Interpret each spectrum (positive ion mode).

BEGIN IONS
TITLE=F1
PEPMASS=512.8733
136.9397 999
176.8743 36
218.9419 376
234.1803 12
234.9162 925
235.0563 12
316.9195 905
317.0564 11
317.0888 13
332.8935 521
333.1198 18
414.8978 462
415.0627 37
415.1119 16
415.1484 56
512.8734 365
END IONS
Reads as inorganic or metal-containing ion. (p = 0.80). Eluted at 0.5 min.

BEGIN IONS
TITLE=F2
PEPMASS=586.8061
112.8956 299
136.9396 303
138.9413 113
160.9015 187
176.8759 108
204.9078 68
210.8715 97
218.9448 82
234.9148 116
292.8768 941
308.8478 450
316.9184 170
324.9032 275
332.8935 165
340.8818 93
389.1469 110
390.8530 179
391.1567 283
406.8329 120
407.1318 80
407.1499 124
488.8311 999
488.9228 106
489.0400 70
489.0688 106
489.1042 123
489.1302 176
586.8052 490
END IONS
Reads as inorganic or metal-containing ion. (p = 0.80). Eluted at 0.5 min.

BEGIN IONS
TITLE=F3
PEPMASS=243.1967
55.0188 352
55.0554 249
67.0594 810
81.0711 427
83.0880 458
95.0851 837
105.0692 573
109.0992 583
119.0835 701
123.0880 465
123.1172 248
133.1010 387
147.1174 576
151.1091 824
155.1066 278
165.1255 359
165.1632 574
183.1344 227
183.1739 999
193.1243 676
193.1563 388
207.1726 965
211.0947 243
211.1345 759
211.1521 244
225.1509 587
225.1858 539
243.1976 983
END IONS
Formula candidates: C14H27O3+ (42% of fragment height). Neutral losses: H2O to 225.1858. Low-mass fragments fit 165.1632 C12H21+, 123.1172 C9H15+, 95.0851 C7H11+, 55.0188 C3H3O+. Eluted at 0.5 min.

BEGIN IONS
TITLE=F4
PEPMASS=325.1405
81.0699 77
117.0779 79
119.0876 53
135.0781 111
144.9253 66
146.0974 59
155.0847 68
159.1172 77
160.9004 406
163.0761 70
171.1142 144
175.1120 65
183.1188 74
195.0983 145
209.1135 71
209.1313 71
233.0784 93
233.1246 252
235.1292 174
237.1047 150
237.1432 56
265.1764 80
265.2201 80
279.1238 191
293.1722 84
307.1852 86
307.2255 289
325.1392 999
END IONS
Low-mass fragments fit 159.1172 C12H15+, 155.0847 C12H11+, 81.0699 C6H9+. Eluted at 0.5 min.

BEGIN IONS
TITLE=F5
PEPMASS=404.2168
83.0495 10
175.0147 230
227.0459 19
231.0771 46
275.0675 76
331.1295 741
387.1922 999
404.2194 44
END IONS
Formula candidates: C21H30N3O5+ (95% of fragment height). If C21H30N3O5+: main product ions: 387.1922 C21H27N2O5+, 331.1295 C17H19N2O5+, 275.0675 C13H11N2O5+, 231.0771 C12H11N2O3+. Eluted at 0.7 min.

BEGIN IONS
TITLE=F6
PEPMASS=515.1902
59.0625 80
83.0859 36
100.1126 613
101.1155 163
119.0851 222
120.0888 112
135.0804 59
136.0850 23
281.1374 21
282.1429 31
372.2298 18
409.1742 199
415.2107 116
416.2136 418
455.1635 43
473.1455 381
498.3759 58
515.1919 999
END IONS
Low-mass fragments fit 119.0851 C9H11+, 100.1126 C6H14N+, 83.0859 C6H11+. Eluted at 0.9 min.

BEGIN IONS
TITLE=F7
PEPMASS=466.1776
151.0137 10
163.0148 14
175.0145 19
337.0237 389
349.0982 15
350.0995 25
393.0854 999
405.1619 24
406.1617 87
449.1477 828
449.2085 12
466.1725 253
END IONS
Formula candidates: C23H27F3N3O2S+ (97% of fragment height). Eluted at 0.9 min.

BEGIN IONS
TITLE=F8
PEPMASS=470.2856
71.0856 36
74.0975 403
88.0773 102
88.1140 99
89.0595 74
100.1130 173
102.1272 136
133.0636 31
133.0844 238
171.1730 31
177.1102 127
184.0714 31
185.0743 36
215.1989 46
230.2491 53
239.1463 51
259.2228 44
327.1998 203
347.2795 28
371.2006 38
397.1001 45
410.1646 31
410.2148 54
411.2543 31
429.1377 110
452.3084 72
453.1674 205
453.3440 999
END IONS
Low-mass fragments fit 102.1272 C6H16N+, 100.1130 C6H14N+, 89.0595 C4H9O2+. Eluted at 1.0 min.

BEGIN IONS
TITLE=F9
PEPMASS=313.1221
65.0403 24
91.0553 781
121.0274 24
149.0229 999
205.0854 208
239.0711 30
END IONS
Formula candidates: C19H18FO3+ (100% of fragment height). If C19H18FO3+: main product ions: 205.0854 C12H13O3+, 149.0229 C8H5O3+, 91.0553 C4H8FO+. Eluted at 1.1 min.

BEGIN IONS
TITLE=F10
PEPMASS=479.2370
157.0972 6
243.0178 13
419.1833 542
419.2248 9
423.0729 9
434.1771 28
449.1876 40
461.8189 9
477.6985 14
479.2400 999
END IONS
Best ion formula, uncertain: C27H36NaO6+. This scan alone may not settle the call. (p = 0.57). Eluted at 1.1 min.
Fragment ions: m/z 479.2400 C27H36NaO6+ (precursor) | m/z 419.1833 C24H28NaO5+ loss of C3H8O

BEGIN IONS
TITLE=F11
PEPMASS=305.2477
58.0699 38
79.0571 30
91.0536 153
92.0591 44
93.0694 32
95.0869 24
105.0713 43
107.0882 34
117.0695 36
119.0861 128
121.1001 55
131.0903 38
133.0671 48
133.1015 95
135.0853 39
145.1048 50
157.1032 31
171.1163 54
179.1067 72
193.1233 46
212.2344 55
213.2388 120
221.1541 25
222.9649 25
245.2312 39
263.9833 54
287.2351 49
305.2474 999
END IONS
Composition C20H33O2+; not identified further. Eluted at 1.1 min.

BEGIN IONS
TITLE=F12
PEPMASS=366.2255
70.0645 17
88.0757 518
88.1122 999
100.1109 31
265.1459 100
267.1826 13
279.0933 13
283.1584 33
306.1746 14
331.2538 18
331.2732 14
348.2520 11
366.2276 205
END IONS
Formula candidates: C20H32NO5+ (76% of fragment height). Low-mass fragments fit 88.1122 C5H14N+, 88.0757 C4H10NO+. Eluted at 1.1 min.

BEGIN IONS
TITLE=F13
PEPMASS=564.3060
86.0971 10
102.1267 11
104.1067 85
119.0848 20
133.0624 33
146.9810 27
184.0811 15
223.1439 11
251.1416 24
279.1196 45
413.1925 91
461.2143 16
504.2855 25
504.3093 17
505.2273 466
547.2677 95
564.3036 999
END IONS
Composition C28H48NNaO7P+; not identified further. Eluted at 1.2 min.

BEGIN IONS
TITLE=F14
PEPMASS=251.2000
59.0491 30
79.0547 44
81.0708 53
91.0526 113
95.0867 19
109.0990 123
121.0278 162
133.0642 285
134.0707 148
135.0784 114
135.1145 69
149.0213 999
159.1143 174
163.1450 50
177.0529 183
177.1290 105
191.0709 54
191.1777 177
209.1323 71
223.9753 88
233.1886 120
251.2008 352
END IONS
Best ion formula, uncertain: C16H27O2+. Eluted at 1.2 min.

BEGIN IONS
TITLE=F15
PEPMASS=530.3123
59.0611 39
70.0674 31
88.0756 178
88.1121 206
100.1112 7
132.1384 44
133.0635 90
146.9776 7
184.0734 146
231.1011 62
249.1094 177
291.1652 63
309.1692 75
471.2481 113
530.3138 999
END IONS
Low-mass fragments fit 132.1384 C7H18NO+, 88.1121 C5H14N+, 88.0756 C4H10NO+, 59.0611 C2H7N2+. Eluted at 1.2 min.

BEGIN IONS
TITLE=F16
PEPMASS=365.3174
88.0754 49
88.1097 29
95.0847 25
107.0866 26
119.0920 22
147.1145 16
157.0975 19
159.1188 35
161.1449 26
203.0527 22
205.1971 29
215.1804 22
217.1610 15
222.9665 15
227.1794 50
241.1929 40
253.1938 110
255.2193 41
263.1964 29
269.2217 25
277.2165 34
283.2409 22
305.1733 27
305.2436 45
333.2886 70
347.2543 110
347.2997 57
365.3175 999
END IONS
Best ion formula, uncertain: C27H41+. This ion alone may not settle the call. Eluted at 1.3 min.

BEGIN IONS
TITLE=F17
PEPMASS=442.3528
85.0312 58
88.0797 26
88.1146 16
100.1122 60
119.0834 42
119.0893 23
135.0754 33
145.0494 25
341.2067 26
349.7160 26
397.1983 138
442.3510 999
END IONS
Best ion formula, uncertain: C25H48NO5+. This spectrum alone may not be enough to confirm it. Eluted at 1.3 min.

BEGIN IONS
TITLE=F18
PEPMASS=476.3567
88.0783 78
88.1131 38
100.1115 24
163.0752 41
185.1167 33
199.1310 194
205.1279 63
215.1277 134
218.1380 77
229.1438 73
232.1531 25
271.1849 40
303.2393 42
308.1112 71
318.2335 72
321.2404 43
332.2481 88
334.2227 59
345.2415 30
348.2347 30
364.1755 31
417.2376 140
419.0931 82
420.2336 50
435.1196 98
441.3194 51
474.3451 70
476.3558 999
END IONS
Composition C23H51NNaO7+; not identified further. This ion alone may not settle the call. Eluted at 1.3 min.

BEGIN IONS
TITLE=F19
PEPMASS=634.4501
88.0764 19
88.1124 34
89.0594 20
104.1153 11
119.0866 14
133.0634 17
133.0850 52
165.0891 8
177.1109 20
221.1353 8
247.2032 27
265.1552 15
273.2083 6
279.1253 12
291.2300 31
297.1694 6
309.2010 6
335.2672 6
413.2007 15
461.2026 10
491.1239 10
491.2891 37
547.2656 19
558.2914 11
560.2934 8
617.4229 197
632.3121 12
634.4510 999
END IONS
Tentatively Nonoxynol-9, CCCCCCCCCc1ccc(OCCOCCOCCOCCOCCOCCOCCOCCOCCO)cc1 (C33H60O10, [M+NH4]+). (p = 0.62). Eluted at 1.4 min.
Ranked candidates for C33H60O10 [M+NH4]+: Nonoxynol-9, CCCCCCCCCc1ccc(OCCOCCOCCOCCOCCOCCOCCOCCOCCO)cc1 (0.62) | CCC(C)CCC(CC)c1ccc(OCCOCCOCCOCCOCCOCCOCCOCCOCCO)cc1 (0.07) | CCC(C)CC(C)(CC)c1ccc(OCCOCCOCCOCCOCCOCCOCCOCCOCCO)cc1 (0.06) | CCCCCCC(C)(C)c1ccc(OCCOCCOCCOCCOCCOCCOCCOCCOCCO)cc1 (0.04) | something else (0.21)
Fragment ions: m/z 634.4510 C33H64NO10+ (precursor) | m/z 617.4229 C33H61O10+ loss of NH3 | m/z 291.2300 C19H31O2+ | m/z 177.1109 C8H17O4+ | m/z 133.0850 C6H13O3+ | m/z 133.0634 C9H9O+ | m/z 89.0594 C4H9O2+

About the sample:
Sample origin: Ovis aries
This injection: dose: none; treatment: untreated control; material: plasma
Title: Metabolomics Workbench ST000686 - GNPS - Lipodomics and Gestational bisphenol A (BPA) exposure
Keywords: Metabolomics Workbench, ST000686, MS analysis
